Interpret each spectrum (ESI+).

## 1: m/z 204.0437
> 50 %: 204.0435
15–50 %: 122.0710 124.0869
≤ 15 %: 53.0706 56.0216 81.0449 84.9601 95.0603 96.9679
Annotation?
Likely formula C6H9N3O3S ([M+H]+, ion C6H10N3O3S+). Eluted at 143 s.
Peak assignments: 204.0435 precursor | 124.0869 C6H10N3+ (SO3 lost) | 122.0710 C6H8N3+ (H2O3S lost) | 95.0603 C5H7N2+ | 81.0449 C4H5N2+

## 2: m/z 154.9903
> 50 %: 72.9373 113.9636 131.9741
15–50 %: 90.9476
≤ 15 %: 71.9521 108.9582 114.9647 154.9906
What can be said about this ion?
Reads as inorganic or metal-containing ion. Eluted at 141 s.

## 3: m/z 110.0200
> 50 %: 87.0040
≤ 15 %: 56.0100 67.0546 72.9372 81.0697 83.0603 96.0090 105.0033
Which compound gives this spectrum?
Likely magnesium adduct ion: MgC2H4N3O+. A better scan would help confirm this. Eluted at 122 s.

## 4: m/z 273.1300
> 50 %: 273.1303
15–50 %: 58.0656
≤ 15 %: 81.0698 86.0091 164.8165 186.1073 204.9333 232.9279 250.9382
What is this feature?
Reads as inorganic or metal-containing ion. A better scan would help confirm this. Eluted at 138 s.

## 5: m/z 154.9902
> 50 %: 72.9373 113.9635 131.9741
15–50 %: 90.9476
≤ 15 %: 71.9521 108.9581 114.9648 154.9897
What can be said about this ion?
Reads as inorganic or metal-containing ion. Eluted at 109 s.

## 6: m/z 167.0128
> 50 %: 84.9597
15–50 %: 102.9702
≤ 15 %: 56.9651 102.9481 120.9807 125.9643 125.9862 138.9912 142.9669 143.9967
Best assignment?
Reads as inorganic or metal-containing ion. Eluted at 131 s.

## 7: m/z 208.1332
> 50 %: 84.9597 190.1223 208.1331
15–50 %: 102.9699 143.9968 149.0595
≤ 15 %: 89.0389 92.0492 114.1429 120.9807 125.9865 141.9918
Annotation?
Composition C12H18NO2+; not identified further. A better scan would help confirm this. Some main peaks are unassigned, so the spectrum may be mixed. Eluted at 133 s.

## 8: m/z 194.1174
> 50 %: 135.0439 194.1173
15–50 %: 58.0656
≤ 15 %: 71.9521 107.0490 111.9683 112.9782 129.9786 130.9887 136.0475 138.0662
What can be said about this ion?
Tentatively (4-carboxyphenyl)methyl-trimethylazanium, C[N+](C)(C)Cc1ccc(C(=O)O)cc1 or a related isomer (C11H16NO2, [M]+). Eluted at 127 s.
Peak assignments: 194.1173 precursor | 135.0439 C8H7O2+ (C3H9N lost) | 107.0490 C7H7O+ (C4H9NO lost) | 58.0656 C3H8N+
Chance of each structure for C11H16NO2 [M]+: (4-carboxyphenyl)methyl-trimethylazanium, C[N+](C)(C)Cc1ccc(C(=O)O)cc1 0.39 | (3-carboxyphenyl)methyl-trimethylazanium, C[N+](C)(C)Cc1cccc(C(=O)O)c1 0.06 | not listed 0.55

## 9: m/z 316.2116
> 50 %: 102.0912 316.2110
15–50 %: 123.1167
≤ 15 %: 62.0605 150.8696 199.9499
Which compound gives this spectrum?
Likely formula C16H29NO5 ([M+H]+, ion C16H30NO5+). Eluted at 125 s.
Peak assignments: 316.2110 precursor | 123.1167 C9H15+ | 102.0912 C5H12NO+ | 62.0605 C2H8NO+

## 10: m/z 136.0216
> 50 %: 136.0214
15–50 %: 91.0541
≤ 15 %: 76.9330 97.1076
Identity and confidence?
Tentative composition C7H6NS+. Eluted at 111 s.

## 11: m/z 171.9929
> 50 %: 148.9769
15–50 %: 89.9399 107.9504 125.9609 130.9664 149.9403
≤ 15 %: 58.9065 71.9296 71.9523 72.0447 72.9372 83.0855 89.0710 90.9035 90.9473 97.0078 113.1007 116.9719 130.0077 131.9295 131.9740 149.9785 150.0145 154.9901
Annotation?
Reads as inorganic or metal-containing ion. Eluted at 130 s.

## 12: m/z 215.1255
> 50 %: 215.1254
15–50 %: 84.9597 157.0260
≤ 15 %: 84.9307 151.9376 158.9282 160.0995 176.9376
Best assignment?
Reads as inorganic or metal-containing ion. A better scan would help confirm this. Eluted at 125 s.

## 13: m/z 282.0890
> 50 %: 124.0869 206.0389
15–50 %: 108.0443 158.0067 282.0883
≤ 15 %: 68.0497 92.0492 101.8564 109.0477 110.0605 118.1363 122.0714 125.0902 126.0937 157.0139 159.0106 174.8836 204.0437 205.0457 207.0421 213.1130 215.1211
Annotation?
By mass alone: 124.0869 C6H10N3+, 122.0714 C6H8N3+, 108.0443 C6H6NO+, 68.0497 C4H6N+. Eluted at 145 s.

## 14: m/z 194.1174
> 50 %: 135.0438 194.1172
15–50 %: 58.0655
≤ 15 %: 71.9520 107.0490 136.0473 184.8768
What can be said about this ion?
Tentatively (4-carboxyphenyl)methyl-trimethylazanium, C[N+](C)(C)Cc1ccc(C(=O)O)cc1 or a related isomer (C11H16NO2, [M]+). Eluted at 97 s.
Peak assignments: 194.1172 precursor | 135.0438 C8H7O2+ (C3H9N lost) | 107.0490 C7H7O+ (C4H9NO lost) | 58.0655 C3H8N+
Chance of each structure for C11H16NO2 [M]+: (4-carboxyphenyl)methyl-trimethylazanium, C[N+](C)(C)Cc1ccc(C(=O)O)cc1 0.40 | (3-carboxyphenyl)methyl-trimethylazanium, C[N+](C)(C)Cc1cccc(C(=O)O)c1 0.06 | not listed 0.54

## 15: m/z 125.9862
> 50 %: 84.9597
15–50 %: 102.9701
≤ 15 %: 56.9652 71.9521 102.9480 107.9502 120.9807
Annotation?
Likely calcium adduct ion: CaC3H4NO2+. Eluted at 116 s.

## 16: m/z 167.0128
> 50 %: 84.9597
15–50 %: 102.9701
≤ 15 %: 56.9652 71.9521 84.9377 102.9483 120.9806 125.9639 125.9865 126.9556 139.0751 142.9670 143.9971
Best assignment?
Reads as inorganic or metal-containing ion. Eluted at 101 s.

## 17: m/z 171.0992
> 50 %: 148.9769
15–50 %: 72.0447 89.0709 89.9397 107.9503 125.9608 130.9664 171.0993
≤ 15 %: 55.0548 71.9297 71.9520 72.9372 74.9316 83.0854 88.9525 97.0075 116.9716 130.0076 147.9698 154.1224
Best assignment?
No annotation. Eluted at 100 s.

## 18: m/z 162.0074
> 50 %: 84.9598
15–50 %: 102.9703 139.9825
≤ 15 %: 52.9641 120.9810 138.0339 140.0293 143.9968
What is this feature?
Reads as metal adduct ion. Eluted at 118 s.

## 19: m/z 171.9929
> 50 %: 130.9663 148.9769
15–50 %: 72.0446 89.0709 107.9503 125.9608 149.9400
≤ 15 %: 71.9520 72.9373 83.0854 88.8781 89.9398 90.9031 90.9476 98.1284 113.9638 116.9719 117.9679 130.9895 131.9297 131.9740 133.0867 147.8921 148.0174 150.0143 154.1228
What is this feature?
Reads as inorganic or metal-containing ion. Eluted at 99 s.

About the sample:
Species: Homo sapiens
Mass spectrometer: Q Exactive
Preparation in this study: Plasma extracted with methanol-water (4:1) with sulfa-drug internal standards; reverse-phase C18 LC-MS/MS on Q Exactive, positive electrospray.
Sample metadata: time: Visit2; method: C18 positive mode Q Exactive; material: blood plasma; clinical group: sleep deprivation; sampling clock time: 5:20; extract: methanol-water (4:1)
Project: ONR Primary - Human-Plasma
